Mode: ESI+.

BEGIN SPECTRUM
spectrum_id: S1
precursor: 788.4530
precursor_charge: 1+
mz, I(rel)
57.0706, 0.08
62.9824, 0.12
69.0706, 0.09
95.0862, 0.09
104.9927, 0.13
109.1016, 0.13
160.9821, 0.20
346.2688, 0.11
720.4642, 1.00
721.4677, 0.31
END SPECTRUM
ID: Small ions: 109.1016 C8H13+, 95.0862 C7H11+, 69.0706 C5H9+. Elutes at 776 s.

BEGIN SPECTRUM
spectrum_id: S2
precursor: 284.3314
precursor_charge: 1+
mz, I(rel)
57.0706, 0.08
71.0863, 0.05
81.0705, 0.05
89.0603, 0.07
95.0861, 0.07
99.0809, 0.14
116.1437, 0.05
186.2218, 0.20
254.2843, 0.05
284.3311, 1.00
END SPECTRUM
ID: Best ion formula, uncertain: C19H42N+. A better scan would help confirm this. Elutes at 777 s.

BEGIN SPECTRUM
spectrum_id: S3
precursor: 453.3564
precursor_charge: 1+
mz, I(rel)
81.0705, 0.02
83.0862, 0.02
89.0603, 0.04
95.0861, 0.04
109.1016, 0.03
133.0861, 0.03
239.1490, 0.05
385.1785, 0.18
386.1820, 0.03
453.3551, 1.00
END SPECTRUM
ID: Small ions: 109.1016 C8H13+, 95.0861 C7H11+, 89.0603 C4H9O2+. Possible markers: 89.0603 (polyethylene glycol unit). Elutes at 772 s.

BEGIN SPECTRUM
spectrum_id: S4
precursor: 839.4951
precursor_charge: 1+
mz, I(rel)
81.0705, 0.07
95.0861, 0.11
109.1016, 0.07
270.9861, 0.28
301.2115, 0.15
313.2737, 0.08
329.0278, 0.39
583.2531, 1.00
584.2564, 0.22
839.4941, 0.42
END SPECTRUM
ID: Small ions: 109.1016 C8H13+, 95.0861 C7H11+, 81.0705 C6H9+. Elutes at 771 s.

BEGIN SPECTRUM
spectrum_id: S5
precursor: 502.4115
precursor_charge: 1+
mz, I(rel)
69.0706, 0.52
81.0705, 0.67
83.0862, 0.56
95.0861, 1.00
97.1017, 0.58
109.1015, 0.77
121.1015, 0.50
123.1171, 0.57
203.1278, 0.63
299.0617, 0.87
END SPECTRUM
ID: Small ions: 109.1015 C8H13+, 95.0861 C7H11+, 81.0705 C6H9+. Elutes at 772 s.

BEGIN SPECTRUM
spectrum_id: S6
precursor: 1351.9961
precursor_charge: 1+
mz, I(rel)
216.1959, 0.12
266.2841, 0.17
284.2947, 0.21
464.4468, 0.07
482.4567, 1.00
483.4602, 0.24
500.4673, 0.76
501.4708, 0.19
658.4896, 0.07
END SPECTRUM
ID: Likely formula C36H69NO10 ([2M+H]+, ion C72H139N2O20+). This ion alone may not settle the call. Elutes at 778 s.

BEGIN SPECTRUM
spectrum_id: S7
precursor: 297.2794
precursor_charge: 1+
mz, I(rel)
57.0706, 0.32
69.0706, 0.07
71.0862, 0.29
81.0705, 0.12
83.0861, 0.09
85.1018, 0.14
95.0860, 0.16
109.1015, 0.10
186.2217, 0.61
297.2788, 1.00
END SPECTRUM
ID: Likely formula C19H36O2 ([M+H]+, ion C19H37O2+). Elutes at 770 s.

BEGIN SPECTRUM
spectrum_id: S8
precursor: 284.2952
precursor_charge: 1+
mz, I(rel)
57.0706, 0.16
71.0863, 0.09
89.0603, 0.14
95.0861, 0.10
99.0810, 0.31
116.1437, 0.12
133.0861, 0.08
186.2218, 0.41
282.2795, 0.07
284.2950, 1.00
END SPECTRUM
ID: Fragments: 186.2218 C12H28N+, 116.1437 C7H18N+, 99.0810 C6H11O+, 57.0706 C4H9+. Likely formula C18H37NO ([M+H]+, ion C18H38NO+). Elutes at 774 s.

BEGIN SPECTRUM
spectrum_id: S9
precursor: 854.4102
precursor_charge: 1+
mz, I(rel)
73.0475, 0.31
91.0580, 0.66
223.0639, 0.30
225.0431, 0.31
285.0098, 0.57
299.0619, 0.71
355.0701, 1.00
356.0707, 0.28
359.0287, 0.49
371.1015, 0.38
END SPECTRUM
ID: No confident match or formula. Elutes at 774 s.

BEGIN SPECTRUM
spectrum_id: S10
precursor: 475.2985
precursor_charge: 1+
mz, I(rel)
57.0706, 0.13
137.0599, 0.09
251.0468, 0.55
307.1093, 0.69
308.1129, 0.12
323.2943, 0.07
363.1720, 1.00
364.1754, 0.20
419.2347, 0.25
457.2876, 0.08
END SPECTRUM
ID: Main product ions: 363.1720 C20H28O4P+, 307.1093 C16H20O4P+. Tentatively bis(2,4-ditert-butylphenyl) hydrogen phosphate, CC(C)(C)c1ccc(OP(=O)(O)Oc2ccc(C(C)(C)C)cc2C(C)(C)C)c(C(C)(C)C)c1 (C28H43O4P, [M+H]+). Class: Organic phosphoric acids and derivatives. Elutes at 776 s.
Possible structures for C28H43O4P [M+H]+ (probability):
bis(2,4-ditert-butylphenyl) hydrogen phosphate, CC(C)(C)c1ccc(OP(=O)(O)Oc2ccc(C(C)(C)C)cc2C(C)(C)C)c(C(C)(C)C)c1 (0.54)
none of these (0.46)

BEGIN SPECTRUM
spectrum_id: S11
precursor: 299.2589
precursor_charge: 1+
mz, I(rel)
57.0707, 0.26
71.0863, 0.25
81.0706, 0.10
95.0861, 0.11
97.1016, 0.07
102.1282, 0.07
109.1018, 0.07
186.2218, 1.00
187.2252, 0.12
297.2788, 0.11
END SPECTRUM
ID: Main product ions: 109.1018 C8H13+, 97.1016 C7H13+, 95.0861 C7H11+, 81.0706 C6H9+, 71.0863 C5H11+, 57.0707 C4H9+. Likely formula C18H34O3 ([M+H]+, ion C18H35O3+). Elutes at 768 s.

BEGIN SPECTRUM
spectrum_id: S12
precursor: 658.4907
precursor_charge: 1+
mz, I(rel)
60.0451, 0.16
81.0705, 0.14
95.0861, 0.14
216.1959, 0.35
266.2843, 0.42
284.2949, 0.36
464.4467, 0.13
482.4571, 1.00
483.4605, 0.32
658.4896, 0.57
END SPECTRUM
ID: Best ion formula, uncertain: C36H68NO9+. Elutes at 777 s.

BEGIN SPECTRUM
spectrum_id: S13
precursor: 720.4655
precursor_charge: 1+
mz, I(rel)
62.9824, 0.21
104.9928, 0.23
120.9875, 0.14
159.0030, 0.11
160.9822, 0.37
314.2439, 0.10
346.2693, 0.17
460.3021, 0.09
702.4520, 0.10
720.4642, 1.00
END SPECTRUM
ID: Precursor loses H2O to 702.4520. Elutes at 776 s.

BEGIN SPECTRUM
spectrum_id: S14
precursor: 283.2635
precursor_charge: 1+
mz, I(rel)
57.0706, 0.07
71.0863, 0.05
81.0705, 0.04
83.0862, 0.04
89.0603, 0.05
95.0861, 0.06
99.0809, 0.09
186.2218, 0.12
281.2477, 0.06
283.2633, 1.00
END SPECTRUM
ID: Fragment formulas: 99.0809 C6H11O+, 95.0861 C7H11+, 57.0706 C4H9+. Likely formula C18H34O2 ([M+H]+, ion C18H35O2+). Elutes at 775 s.

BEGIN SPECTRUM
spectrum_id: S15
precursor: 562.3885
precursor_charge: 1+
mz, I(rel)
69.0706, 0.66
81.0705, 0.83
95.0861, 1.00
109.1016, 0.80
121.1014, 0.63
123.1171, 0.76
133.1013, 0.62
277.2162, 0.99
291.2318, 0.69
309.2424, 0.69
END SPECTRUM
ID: Formula candidates: C29H57NO7P+, score 0.59; C31H52N3O6+, score 0.09. Top candidate: [M+H]+ of C29H56NO7P. Small ions: 109.1016 C8H13+, 95.0861 C7H11+, 81.0705 C6H9+. Elutes at 770 s.

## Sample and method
Listed for the study as a whole: Synechococcus, environmental samples
Instrument: Q Exactive HF-X
Preparation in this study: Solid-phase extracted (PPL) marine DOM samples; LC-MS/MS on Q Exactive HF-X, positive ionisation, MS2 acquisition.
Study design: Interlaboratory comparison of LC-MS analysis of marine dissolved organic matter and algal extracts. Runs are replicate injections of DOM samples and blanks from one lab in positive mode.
Method: positive mode, MS2, Q Exactive HF-X
Dataset: DOM Interlab-LCMS 2021 - lab 18
